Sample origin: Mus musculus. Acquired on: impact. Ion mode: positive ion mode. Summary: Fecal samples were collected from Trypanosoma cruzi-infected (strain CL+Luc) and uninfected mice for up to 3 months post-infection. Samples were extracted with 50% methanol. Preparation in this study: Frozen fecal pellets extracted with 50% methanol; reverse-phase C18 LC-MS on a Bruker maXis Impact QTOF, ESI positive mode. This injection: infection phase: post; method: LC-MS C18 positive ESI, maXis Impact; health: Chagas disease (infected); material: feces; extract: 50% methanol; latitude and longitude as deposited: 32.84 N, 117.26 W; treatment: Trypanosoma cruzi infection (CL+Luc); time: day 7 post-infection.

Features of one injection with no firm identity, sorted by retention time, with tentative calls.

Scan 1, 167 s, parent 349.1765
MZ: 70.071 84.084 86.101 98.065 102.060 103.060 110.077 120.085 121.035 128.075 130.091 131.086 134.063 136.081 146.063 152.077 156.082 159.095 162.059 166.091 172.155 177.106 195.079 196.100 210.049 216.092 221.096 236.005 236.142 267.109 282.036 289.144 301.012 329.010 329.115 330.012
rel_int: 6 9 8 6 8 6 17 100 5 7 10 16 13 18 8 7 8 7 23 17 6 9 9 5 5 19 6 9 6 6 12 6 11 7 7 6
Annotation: Best ion formula, uncertain: C18H25N2O5+. A better scan would help confirm this.

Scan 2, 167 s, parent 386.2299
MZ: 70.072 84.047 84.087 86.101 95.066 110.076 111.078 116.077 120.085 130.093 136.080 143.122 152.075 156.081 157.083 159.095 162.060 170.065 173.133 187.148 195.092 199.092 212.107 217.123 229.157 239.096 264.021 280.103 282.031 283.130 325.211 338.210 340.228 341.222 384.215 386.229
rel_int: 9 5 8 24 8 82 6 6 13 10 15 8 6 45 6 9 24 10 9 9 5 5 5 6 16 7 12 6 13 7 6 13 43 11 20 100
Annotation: Best ion formula, uncertain: C18H32N3O6+. A better scan would help confirm this.

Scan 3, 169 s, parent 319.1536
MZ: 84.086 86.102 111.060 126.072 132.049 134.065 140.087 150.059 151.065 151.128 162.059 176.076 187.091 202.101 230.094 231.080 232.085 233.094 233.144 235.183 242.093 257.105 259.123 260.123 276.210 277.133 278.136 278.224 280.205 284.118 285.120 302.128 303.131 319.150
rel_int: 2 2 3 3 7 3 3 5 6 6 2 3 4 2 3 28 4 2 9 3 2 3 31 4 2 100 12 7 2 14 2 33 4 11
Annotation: Best ion formula, uncertain: C14H19N6O3+. A better scan would help confirm this. Some main peaks are unassigned, so the spectrum may be mixed.

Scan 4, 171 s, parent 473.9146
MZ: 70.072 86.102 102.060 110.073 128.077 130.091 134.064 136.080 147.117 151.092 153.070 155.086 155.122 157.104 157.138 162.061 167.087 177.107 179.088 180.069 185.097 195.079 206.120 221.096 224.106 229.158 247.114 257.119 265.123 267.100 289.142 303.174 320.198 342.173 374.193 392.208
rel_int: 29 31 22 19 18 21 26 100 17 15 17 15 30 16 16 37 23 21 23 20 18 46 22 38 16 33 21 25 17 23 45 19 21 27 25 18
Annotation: Formula: undetermined. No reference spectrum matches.

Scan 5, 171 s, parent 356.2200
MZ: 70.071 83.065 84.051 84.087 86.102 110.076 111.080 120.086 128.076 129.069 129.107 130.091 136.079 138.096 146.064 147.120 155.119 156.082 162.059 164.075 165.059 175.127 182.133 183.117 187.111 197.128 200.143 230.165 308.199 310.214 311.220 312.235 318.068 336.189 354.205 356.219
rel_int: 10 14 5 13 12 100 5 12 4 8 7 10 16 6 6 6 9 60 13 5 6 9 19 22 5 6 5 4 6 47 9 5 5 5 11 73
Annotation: Best ion formula, uncertain: C17H30N3O5+. Another ion of the same compound would help confirm this.

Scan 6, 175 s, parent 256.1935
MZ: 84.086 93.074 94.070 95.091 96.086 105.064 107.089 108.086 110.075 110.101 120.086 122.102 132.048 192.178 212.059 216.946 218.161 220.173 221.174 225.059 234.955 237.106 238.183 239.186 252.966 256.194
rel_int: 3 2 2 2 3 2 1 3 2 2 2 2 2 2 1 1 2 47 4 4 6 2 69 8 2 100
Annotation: Losses from the precursor: H2O to 238.183, 2 H2O to 220.173. Formula: undetermined. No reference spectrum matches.

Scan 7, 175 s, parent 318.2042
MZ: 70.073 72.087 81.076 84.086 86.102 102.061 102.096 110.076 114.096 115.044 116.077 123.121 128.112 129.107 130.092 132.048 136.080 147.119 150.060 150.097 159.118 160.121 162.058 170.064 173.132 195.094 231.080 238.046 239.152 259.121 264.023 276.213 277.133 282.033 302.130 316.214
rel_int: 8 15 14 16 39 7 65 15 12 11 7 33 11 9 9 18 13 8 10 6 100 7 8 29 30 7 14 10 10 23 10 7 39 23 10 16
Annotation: Best ion formula, uncertain: C14H28N3O5+. A better scan would help confirm this. Some main peaks are unassigned, so the spectrum may be mixed.

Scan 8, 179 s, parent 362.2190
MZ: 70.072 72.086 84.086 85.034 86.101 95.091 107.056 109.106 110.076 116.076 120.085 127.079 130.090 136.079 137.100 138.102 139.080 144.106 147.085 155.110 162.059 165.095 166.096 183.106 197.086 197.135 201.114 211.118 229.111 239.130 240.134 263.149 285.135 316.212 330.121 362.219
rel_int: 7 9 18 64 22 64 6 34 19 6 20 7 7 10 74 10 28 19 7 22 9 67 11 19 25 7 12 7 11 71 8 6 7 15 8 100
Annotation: Best ion formula, uncertain: C17H32NO7+. Some main peaks are unassigned, so the spectrum may be mixed.

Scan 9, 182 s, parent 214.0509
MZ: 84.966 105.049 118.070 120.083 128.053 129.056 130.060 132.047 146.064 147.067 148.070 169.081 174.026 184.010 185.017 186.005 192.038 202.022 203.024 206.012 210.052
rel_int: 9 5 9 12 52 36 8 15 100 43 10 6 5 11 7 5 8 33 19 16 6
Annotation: Likely formula C7H13NO3S ([M+Na]+, ion C7H13NNaO3S+). Class: Carboxylic acids and derivatives. Another ion of the same compound would help confirm this. Confidence 0.87.
Peaks:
  146.064 C6H12NOS+ (CHNaO2 lost)
  128.053 C6H10NS+ (CH3NaO3 lost)
  118.070 C5H12NS+ (C2HNaO3 lost)

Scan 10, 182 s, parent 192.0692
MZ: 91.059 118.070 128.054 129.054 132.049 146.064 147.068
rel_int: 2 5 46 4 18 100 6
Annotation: [M+H]+ of C7H13NO3S; best candidate, uncertain: N-acetyl-dl-methionine, CSCCC(NC(C)=O)C(=O)O. Confidence 0.52.
Ranked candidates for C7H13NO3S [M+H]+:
  N-acetyl-dl-methionine, CSCCC(NC(C)=O)C(=O)O (52%)
  CC(=O)CNC(CCS)C(=O)O (5%)
  something else (43%)
Peaks:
  146.064 C6H12NOS+ (CH2O2 lost)
  132.049 C5H10NOS+ (C2H4O2 lost)
  128.054 C6H10NS+ (CH2O2 + H2O lost)
  118.070 C5H12NS+ (C2H2O3 lost)

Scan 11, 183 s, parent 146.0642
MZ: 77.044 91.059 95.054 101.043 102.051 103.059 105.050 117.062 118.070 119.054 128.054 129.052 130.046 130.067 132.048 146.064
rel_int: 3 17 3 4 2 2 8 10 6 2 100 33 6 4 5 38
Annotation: Likely formula C6H11NOS ([M+H]+, ion C6H12NOS+). A better scan would help confirm this. Confidence 0.81.
Peaks:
  146.064 precursor
  132.048 C5H10NOS+ (CH2 lost)
  128.054 C6H10NS+ (H2O lost)
  118.070 C5H12NS+ (CO lost)
  101.043 C5H9S+ (CH3NO lost)

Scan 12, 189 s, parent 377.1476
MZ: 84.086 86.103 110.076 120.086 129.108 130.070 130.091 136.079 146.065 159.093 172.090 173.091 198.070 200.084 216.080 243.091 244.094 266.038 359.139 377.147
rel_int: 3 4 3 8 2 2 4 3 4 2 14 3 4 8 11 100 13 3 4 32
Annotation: [M+H]+ of C17H20N4O6; best candidate, uncertain: Riboflavin, Cc1cc2nc3c(=O)[nH]c(=O)nc-3n(CC(O)C(O)C(O)CO)c2cc1C. Class: Pteridines and derivatives. A better scan would help confirm this. Confidence 0.52.
Ranked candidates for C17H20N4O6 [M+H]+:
  Riboflavin, Cc1cc2nc3c(=O)[nH]c(=O)nc-3n(CC(O)C(O)C(O)CO)c2cc1C (52%)
  Cc1ccc2c(nc3c(=O)[nH]c(=O)nc-3n2CC(O)C(O)C(O)CO)c1C (9%)
  something else (39%)
Peaks:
  377.147 precursor
  243.091 C14H13NO3+•
  216.080 C13H12O3+•
  172.090 C12H12O+•

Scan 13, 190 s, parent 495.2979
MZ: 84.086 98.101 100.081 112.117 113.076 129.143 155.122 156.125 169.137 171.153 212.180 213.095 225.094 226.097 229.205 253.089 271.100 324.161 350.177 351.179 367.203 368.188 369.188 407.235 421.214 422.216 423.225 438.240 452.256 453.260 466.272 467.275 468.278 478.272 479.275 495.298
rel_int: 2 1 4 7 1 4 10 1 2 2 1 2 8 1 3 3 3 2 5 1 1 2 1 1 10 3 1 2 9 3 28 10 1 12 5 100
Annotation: Likely formula C28H38N4O4 ([M+H]+, ion C28H39N4O4+). Confidence 0.77.
Ranked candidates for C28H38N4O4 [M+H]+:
  O=C1CC2NCCCNCCCCN(CCCN1)C(=O)CCc1ccc(O)c(c1)Oc1ccc2cc1 (in silico) (17%)
  something else (83%)
Peaks:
  495.298 precursor
  478.272 C28H36N3O4+ (NH3 lost)
  466.272 C27H36N3O4+ (CH3N lost)
  452.256 C26H34N3O4+ (C2H5N lost)
  421.214 C25H29N2O4+ (C3H10N2 lost)
  369.188 C26H25O2+
  368.188 C22H26NO4+
  350.177 C22H24NO3+
  324.161 C20H22NO3+
  271.100 C17H11N4+

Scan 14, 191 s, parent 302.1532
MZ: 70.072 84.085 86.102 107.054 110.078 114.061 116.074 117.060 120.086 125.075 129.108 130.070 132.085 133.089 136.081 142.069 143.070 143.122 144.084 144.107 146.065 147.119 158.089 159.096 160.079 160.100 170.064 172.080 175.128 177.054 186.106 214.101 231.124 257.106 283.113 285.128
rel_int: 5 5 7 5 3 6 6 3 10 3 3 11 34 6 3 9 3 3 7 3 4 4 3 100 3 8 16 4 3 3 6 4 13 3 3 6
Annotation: Ranked ion formulas (unconfirmed): C13H24N3O3S+, score 0.33. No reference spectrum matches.

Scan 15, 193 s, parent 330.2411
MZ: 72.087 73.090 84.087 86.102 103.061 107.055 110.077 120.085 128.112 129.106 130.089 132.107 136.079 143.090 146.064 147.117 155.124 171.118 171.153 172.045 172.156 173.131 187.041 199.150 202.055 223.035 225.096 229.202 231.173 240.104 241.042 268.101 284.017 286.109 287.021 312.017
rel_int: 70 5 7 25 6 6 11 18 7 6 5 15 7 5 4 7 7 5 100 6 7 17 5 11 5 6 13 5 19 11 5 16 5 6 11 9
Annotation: Best ion formula, uncertain: C16H32N3O4+. Some main peaks are unassigned, so the spectrum may be mixed.

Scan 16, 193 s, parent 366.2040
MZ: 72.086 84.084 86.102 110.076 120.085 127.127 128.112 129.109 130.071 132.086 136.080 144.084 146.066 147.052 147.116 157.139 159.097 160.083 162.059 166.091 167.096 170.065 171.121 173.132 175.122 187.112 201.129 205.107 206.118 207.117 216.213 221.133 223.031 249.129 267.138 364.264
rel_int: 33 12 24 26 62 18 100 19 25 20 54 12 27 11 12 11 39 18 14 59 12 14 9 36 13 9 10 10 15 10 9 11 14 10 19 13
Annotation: Best ion formula, uncertain: C18H28N3O5+. Some main peaks are unassigned, so the spectrum may be mixed.
